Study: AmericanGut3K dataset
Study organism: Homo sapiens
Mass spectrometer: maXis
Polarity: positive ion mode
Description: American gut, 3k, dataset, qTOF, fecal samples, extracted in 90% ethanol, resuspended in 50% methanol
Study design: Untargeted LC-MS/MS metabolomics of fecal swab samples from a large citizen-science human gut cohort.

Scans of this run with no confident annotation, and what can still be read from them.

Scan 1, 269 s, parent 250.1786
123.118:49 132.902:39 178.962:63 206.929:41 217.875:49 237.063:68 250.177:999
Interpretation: Best ion formula, uncertain: C13H25NNaO2+. This ion alone may not settle the call.

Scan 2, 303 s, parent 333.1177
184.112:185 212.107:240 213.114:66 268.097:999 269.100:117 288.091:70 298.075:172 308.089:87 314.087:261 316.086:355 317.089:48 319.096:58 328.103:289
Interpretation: Reads as metal adduct ion. Estimated probability 0.56.

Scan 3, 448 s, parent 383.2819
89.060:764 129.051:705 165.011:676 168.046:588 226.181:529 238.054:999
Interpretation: Best ion formula, uncertain: C22H39O5+. This scan alone may not settle the call.

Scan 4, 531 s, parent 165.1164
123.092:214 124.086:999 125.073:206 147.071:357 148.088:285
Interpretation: Formula: undetermined. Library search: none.

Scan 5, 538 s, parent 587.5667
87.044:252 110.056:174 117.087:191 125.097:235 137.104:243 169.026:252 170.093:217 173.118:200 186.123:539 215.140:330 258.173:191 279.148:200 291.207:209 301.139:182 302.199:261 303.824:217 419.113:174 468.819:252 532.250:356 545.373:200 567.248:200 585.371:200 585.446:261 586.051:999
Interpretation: Small ions: 125.097 C8H13O+, 87.044 C4H7O2+. Formula: undetermined. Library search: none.

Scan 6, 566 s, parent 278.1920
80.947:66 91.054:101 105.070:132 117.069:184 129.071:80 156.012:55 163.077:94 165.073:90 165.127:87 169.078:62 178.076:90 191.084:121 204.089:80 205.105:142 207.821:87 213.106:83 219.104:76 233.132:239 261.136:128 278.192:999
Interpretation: Best ion formula, uncertain: C20H24N+. This scan alone may not settle the call.
